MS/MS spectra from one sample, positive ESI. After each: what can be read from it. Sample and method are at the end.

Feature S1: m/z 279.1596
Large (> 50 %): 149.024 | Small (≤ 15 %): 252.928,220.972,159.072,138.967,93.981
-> C16H23O4+; most likely C16H22O4 as [M+H]+. No structure assigned. Likely class: Benzene and substituted derivatives. Confidence 0.98. Observed at 0.0 min.
Annotated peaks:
149.024: C8H5O3+
Possible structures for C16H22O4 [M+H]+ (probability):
Dibutyl phthalate, CCCCOC(=O)c1ccccc1C(=O)OCCCC 30%
Diisobutyl phthalate, CC(C)COC(=O)c1ccccc1C(=O)OCC(C)C 7%
MEHP, CCCCC(CC)COC(=O)c1ccccc1C(=O)O 5%
not listed 58%

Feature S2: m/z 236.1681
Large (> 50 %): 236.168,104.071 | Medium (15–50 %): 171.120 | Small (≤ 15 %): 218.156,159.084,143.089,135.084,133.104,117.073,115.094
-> Candidate ion formulas, none certain: C11H26NO2S+ 0.88. The first would be C11H25NO2S as [M+H]+. Assuming C11H26NO2S+: peaks explained: 171.120 C10H19S+, 143.089 C8H15S+, 135.084 C6H15OS+, 133.104 C7H17S+, 104.071 C4H10NO2+. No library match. Observed at 0.2 min.

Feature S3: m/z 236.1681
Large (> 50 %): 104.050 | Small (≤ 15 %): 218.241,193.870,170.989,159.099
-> Candidate ion formulas, none certain: C11H26NO2S+ 0.08. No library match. Observed at 0.2 min.

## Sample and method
Organism: Homo sapiens
MS platform: LTQ Orbitrap Velos
This injection: method: positive ion mode lipidomics, LC-MS/MS; strain: Huh7 cell line; time: 72 h; dose: 5 uM; material: cultured cells (lipid extract)
Title: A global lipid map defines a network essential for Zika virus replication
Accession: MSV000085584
